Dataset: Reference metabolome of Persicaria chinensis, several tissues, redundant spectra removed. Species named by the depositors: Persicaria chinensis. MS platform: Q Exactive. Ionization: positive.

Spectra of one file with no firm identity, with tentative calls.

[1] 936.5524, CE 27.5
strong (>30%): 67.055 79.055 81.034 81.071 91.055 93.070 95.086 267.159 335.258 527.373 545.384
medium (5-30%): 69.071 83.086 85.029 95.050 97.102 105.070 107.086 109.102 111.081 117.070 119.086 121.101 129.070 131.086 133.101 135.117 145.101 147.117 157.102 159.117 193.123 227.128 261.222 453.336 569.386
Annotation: By mass alone: 159.117 C12H15+, 157.102 C12H13+, 147.117 C11H15+, 145.101 C11H13+, 135.117 C10H15+, 133.101 C10H13+, 131.086 C10H11+, 129.070 C10H9+, 121.101 C9H13+, 119.086 C9H11+, 117.070 C9H9+, 111.081 C7H11O+, 109.102 C8H13+, 107.086 C8H11+, 105.070 C8H9+, 97.102 C7H13+, 95.086 C7H11+, 95.050 C6H7O+, 93.070 C7H9+, 91.055 C7H7+. Commonly read as 91.055 (benzyl or tropylium), though other structures fit.

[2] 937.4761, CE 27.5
strong (>30%): 937.476 [precursor]
medium (5-30%): 67.055 [C5H7+] 79.055 [C6H7+] 81.071 [C6H9+] 93.070 [C7H9+] 97.029 [C5H5O2+] 405.136 [C15H26NaO11+] 465.210 [C22H34NaO9+] 627.262 [C28H44NaO14+]
weak (<5%): 69.034 [C4H5O+] 69.071 [C5H9+] 73.029 [C3H5O2+] 81.034 [C5H5O+] 83.086 [C6H11+] 85.029 [C4H5O2+] 91.040 [C3H7O3+] 91.055 [C7H7+] 95.050 [C6H7O+] 95.086 [C7H11+] 97.066 [C6H9O+] 101.024 [C4H5O3+] 105.070 [C8H9+] 107.050 [C7H7O+] 107.086 [C8H11+] 109.102 [C8H13+] 117.071 [C9H9+] 119.085 [C9H11+] 127.040 [C6H7O3+] 133.102 [C10H13+] 147.117 [C11H15+] 243.084 [C9H16NaO6+] 269.177 333.203 347.095 [C12H20NaO10+] 551.283 [C27H44NaO10+] 713.335 [C33H54NaO15+]
Annotation: Tentative composition C46H74NaO18+.

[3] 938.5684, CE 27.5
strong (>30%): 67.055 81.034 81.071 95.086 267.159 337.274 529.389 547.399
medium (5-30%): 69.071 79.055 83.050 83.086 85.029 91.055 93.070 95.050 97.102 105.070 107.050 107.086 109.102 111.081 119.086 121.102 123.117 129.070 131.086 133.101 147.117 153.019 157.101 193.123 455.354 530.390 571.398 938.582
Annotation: By mass alone: 157.101 C12H13+, 147.117 C11H15+, 133.101 C10H13+, 131.086 C10H11+, 129.070 C10H9+, 123.117 C9H15+, 121.102 C9H13+, 119.086 C9H11+, 111.081 C7H11O+, 109.102 C8H13+, 107.086 C8H11+, 107.050 C7H7O+, 105.070 C8H9+, 97.102 C7H13+, 95.086 C7H11+, 95.050 C6H7O+, 93.070 C7H9+, 91.055 C7H7+, 85.029 C4H5O2+. Commonly read as 91.055 (benzyl or tropylium), though other structures fit.

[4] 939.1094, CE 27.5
strong (>30%): 153.018 [C7H5O4+] 277.034 [C13H9O7+] 303.013
medium (5-30%): 79.019 [C5H3O+] 127.039 [C6H7O3+] 143.034 [C6H7O4+] 231.029 [C12H7O5+] 259.024 [C13H7O6+] 275.018 [C13H7O7+]
weak (<5%): 81.034 97.029 107.013 109.029 125.023 [C6H5O3+] 131.049 154.022 171.029 175.039 185.023 187.039 201.018 203.034 205.049 213.018 215.034 229.013 233.044 241.013 247.024 257.008 261.039 278.038 279.050 285.003 304.017 429.044
Annotation: C41H31O26+; most likely C41H30O26 as [M+H]+. No structure assigned.
Possible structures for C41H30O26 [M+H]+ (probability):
- Tellimagrandin II, O=C(OC1OC2COC(=O)c3cc(O)c(O)c(O)c3-c3c(cc(O)c(O)c3O)C(=O)OC2C(OC(=O)c2cc(O)c(O)c(O)c2)C1OC(=O)c1cc(O)c(O)c(O)c1)c1cc(O)c(O)c(O)c1: 0.24
- O=C(OCC1OC(OC(=O)c2cc(O)c(O)c(O)c2)C2OC(=O)c3cc(O)c(O)c(O)c3-c3c(cc(O)c(O)c3O)C(=O)OC2C1OC(=O)c1cc(O)c(O)c(O)c1)c1cc(O)c(O)c(O)c1: 0.03
- not listed: 0.73

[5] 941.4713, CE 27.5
strong (>30%): 941.470 [precursor]
medium (5-30%): 81.071 [C6H9+] 85.029 [C4H5O2+] 97.029 [C5H5O2+] 405.136 [C15H26NaO11+] 551.282 [C27H44NaO10+] 713.337
weak (<5%): 67.055 [C5H7+] 69.034 [C4H5O+] 69.071 [C5H9+] 73.029 [C3H5O2+] 79.055 [C6H7+] 81.034 [C5H5O+] 83.086 [C6H11+] 86.061 91.040 [C3H7O3+] 91.055 [C7H7+] 93.070 [C7H9+] 95.050 [C6H7O+] 95.086 [C7H11+] 101.024 [C4H5O3+] 105.070 [C8H9+] 107.086 [C8H11+] 109.065 [C7H9O+] 119.086 [C9H11+] 127.039 [C6H7O3+] 131.086 [C10H11+] 147.117 [C11H15+] 185.043 [C6H10NaO5+] 243.084 [C9H16NaO6+] 251.126 [C12H20NaO4+] 333.204 [C18H30NaO4+] 347.095 [C12H20NaO10+] 469.205 [C21H34NaO10+] 631.257 [C27H44NaO15+] 779.530
Annotation: C45H74NaO19+; most likely C45H74O19 as [M+Na]+. No structure assigned.

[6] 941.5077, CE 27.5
strong (>30%): 941.507 [precursor]
medium (5-30%): 85.029 [C4H5O2+] 97.029 [C5H5O2+] 405.137 [C15H26NaO11+] 501.230 [C22H38NaO11+] 663.284 [C28H48NaO16+]
weak (<5%): 67.055 [C5H7+] 69.034 [C4H5O+] 71.050 [C4H7O+] 73.029 [C3H5O2+] 79.055 [C6H7+] 81.034 [C5H5O+] 81.071 [C6H9+] 91.040 [C3H7O3+] 91.055 [C7H7+] 93.070 [C7H9+] 95.086 [C7H11+] 99.045 [C5H7O2+] 101.024 [C4H5O3+] 105.070 [C8H9+] 107.086 [C8H11+] 119.086 [C9H11+] 121.102 [C9H13+] 127.039 [C6H7O3+] 131.086 [C10H11+] 147.118 [C11H15+] 149.097 [C10H13O+] 193.123 [C12H17O2+] 243.084 [C9H16NaO6+] 283.151 [C13H24NaO5+] 339.180 [C18H27O6+] 347.095 [C12H20NaO10+] 365.106 [C12H22NaO11+] 519.293 [C27H44NaO8+] 681.344 779.452
Annotation: C46H78NaO18+; most likely C46H78O18 as [M+Na]+. No structure assigned.

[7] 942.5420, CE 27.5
strong (>30%): 67.055 [C5H7+] 79.055 [C6H7+] 81.071 [C6H9+] 83.086 [C6H11+] 91.055 [C7H7+] 93.070 [C7H9+] 95.086 [C7H11+] 105.070 [C8H9+] 119.086 [C9H11+] 275.201 [C18H27O2+] 349.237 [C21H33O4+] 367.248 [C21H35O5+] 623.431 [C39H59O6+] 641.441 [C39H61O7+]
medium (5-30%): 69.071 [C5H9+] 95.050 [C6H7O+] 107.050 [C7H7O+] 107.086 [C8H11+] 109.065 [C7H9O+] 109.102 [C8H13+] 117.070 [C9H9+] 121.065 [C8H9O+] 121.102 [C9H13+] 131.086 [C10H11+] 133.101 [C10H13+] 145.101 [C11H13+] 147.117 [C11H15+] 149.096 [C10H13O+] 159.117 [C12H15+] 163.112 [C11H15O+] 257.190 [C18H25O+] 293.212 [C18H29O3+] 381.263 [C22H37O5+] 439.233 [C23H35O8+] 453.250 [C24H37O8+] 745.454 [C42H65O11+]
Annotation: Tentative composition C48H80NO17+.

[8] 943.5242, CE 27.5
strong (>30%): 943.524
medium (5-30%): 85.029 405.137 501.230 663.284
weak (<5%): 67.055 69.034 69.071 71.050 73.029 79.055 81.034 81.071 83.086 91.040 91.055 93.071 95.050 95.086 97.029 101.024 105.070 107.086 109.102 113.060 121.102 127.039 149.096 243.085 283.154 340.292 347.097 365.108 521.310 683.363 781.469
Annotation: By mass alone: 149.096 C10H13O+, 127.039 C6H7O3+, 121.102 C9H13+, 113.060 C6H9O2+, 105.070 C8H9+, 97.029 C5H5O2+, 95.086 C7H11+, 81.071 C6H9+.

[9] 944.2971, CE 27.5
strong (>30%): 147.044 [C9H7O2+]
medium (5-30%): 91.055 [C7H7+] 119.049 [C8H7O+]
weak (<5%): 109.029 148.047 273.076 419.113
Annotation: C48H50NO19+; most likely C48H46O19 as [M+NH4]+. No structure assigned.
Possible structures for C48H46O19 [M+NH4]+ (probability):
- O=C(C=Cc1ccc(O)cc1)OCC1OC(OC2(CO)OC(COC(=O)C=Cc3ccc(O)cc3)C(O)C2OC(=O)C=Cc2ccc(O)cc2)C(O)C(OC(=O)C=Cc2ccc(O)cc2)C1O: 0.20
- O=C(C=Cc1ccc(O)cc1)OCC1OC(OC2(COC(=O)C=Cc3ccc(O)cc3)OC(COC(=O)C=Cc3ccc(O)cc3)C(O)C2OC(=O)C=Cc2ccc(O)cc2)C(O)C(O)C1O: 0.09
- not listed: 0.71

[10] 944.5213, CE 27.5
strong (>30%): 67.055 [C5H7+] 79.055 [C6H7+] 81.071 [C6H9+] 91.055 [C7H7+] 93.071 [C7H9+] 105.070 [C8H9+] 119.086 [C9H11+] 275.201 [C18H27O2+] 291.195 [C18H27O3+] 365.233 [C21H33O5+] 439.233 [C23H35O8+]
medium (5-30%): 69.071 [C5H9+] 83.086 [C6H11+] 95.050 [C6H7O+] 95.086 [C7H11+] 97.102 [C7H13+] 107.050 [C7H7O+] 107.086 [C8H11+] 109.065 [C7H9O+] 109.102 [C8H13+] 117.070 [C9H9+] 121.101 [C9H13+] 123.081 [C8H11O+] 125.096 [C8H13O+] 131.086 [C10H11+] 133.101 [C10H13+] 145.101 [C11H13+] 147.117 [C11H15+] 163.112 [C11H15O+] 189.112 [C9H17O4+] 227.128 [C12H19O4+] 273.185 [C18H25O2+] 347.221 [C21H31O4+] 367.248 [C21H35O5+] 383.243 [C21H35O6+] 729.422
Annotation: Tentative composition C47H78NO18+.

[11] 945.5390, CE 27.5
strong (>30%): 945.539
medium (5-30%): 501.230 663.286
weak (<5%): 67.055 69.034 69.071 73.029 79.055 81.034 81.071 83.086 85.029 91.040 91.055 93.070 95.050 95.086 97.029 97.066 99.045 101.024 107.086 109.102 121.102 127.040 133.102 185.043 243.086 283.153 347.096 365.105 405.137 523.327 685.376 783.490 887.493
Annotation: By mass alone: 133.102 C10H13+, 127.040 C6H7O3+, 121.102 C9H13+, 109.102 C8H13+, 107.086 C8H11+, 97.029 C5H5O2+, 95.050 C6H7O+, 93.070 C7H9+.

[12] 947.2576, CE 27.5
strong (>30%): 947.258 [precursor]
medium (5-30%): 145.029 [C9H5O2+] 177.055 [C10H9O3+] 313.068 [C15H14NaO6+] 507.125 [C25H24NaO10+]
weak (<5%): 71.075 81.034 [C5H5O+] 89.039 [C7H5+] 91.055 [C7H7+] 109.029 [C6H5O2+] 117.034 [C8H5O+] 119.050 [C8H7O+] 127.039 [C6H7O3+] 135.044 [C8H7O2+] 145.903 147.044 [C9H7O2+] 149.061 [C9H9O2+] 153.969 199.038 234.245 313.099 343.080 [C16H16NaO7+] 349.090 [C15H18NaO8+] 403.100 [C18H20NaO9+] 404.305 445.110 [C20H22NaO10+] 463.120 508.138 525.137 [C25H26NaO11+] 549.141 [C29H25O11+] 567.150 [C29H27O12+] 687.313 887.234
Annotation: C45H48NaO21+; most likely C45H48O21 as [M+Na]+. No structure assigned. Likely class: Carboxylic acids and derivatives.

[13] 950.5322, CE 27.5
strong (>30%): 67.055 [C5H7+] 79.055 [C6H7+] 81.034 [C5H5O+] 81.071 [C6H9+] 91.055 [C7H7+] 105.070 [C8H9+] 267.159 [C15H23O4+] 275.201 [C18H27O2+] 285.170 [C15H25O5+] 541.352 559.363 [C33H51O7+] 591.390 [C34H55O8+]
medium (5-30%): 69.071 [C5H9+] 83.050 [C5H7O+] 83.086 [C6H11+] 85.029 [C4H5O2+] 93.070 [C7H9+] 95.050 [C6H7O+] 95.086 [C7H11+] 97.065 [C6H9O+] 107.050 [C7H7O+] 107.086 [C8H11+] 109.065 [C7H9O+] 117.070 [C9H9+] 119.086 [C9H11+] 121.102 [C9H13+] 131.086 [C10H11+] 133.101 [C10H13+] 145.101 [C11H13+] 147.117 [C11H15+] 157.101 [C12H13+] 193.123 [C12H17O2+] 211.133 [C12H19O3+] 349.237 [C21H33O4+] 381.264 [C22H37O5+] 542.355
Annotation: C46H80NO19+; most likely C46H76O19 as [M+NH4]+. No structure assigned.

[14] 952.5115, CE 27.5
strong (>30%): 67.055 [C5H7+] 79.055 [C6H7+] 81.034 [C5H5O+] 81.071 [C6H9+] 83.086 [C6H11+] 85.029 [C4H5O2+] 91.055 [C7H7+] 93.070 [C7H9+] 95.050 [C6H7O+] 97.102 [C7H13+] 105.070 [C8H9+] 107.086 [C8H11+] 119.086 [C9H11+] 193.123 [C12H17O2+] 211.133 [C12H19O3+] 267.159 [C15H23O4+] 273.185 [C18H25O2+] 285.170 [C15H25O5+] 291.196 [C18H27O3+] 365.233 [C21H33O5+] 557.348 575.358 [C33H51O8+] 593.369 [C33H53O9+]
medium (5-30%): 69.071 [C5H9+] 83.050 [C5H7O+] 95.086 [C7H11+] 121.101 [C9H13+] 123.081 [C8H11O+] 125.096 [C8H13O+] 131.086 [C10H11+] 133.101 [C10H13+] 147.117 [C11H15+] 157.101 [C12H13+] 163.112 [C11H15O+] 175.112 [C12H15O+] 227.128 [C12H19O4+]
Annotation: C45H78NO20+; most likely C45H74O20 as [M+NH4]+. No structure assigned.

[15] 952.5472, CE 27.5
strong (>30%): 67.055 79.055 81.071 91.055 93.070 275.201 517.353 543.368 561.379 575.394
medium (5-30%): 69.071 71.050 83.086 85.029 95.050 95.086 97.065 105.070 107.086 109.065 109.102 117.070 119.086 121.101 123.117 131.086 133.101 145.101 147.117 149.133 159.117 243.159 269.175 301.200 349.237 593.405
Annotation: By mass alone: 159.117 C12H15+, 149.133 C11H17+, 147.117 C11H15+, 145.101 C11H13+, 133.101 C10H13+, 131.086 C10H11+, 123.117 C9H15+, 121.101 C9H13+, 119.086 C9H11+, 117.070 C9H9+, 109.102 C8H13+, 109.065 C7H9O+, 107.086 C8H11+, 105.070 C8H9+, 97.065 C6H9O+, 95.086 C7H11+, 95.050 C6H7O+, 93.070 C7H9+, 91.055 C7H7+. Commonly read as 91.055 (benzyl or tropylium), though other structures fit.

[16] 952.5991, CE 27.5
strong (>30%): 67.055 [C5H7+] 69.071 [C5H9+] 79.055 [C6H7+] 81.071 [C6H9+] 91.055 [C7H7+] 93.071 [C7H9+] 105.070 [C8H9+] 275.201 [C18H27O2+] 349.237 [C21H33O4+] 367.248 [C21H35O5+] 463.305 [C27H43O6+]
medium (5-30%): 83.086 [C6H11+] 95.050 [C6H7O+] 95.086 [C7H11+] 97.065 [C6H9O+] 107.050 [C7H7O+] 107.086 [C8H11+] 109.065 [C7H9O+] 109.102 [C8H13+] 117.070 [C9H9+] 119.086 [C9H11+] 121.101 [C9H13+] 123.081 [C8H11O+] 131.086 [C10H11+] 133.101 [C10H13+] 145.101 [C11H13+] 147.117 [C11H15+] 149.096 [C10H13O+] 149.133 [C11H17+] 159.117 [C12H15+] 163.112 [C11H15O+] 293.211 [C18H29O3+] 623.431 [C39H59O6+] 641.441 [C39H61O7+] 737.500 755.509 [C45H71O9+]
Annotation: C51H86NO15+; most likely C51H82O15 as [M+NH4]+. No structure assigned.
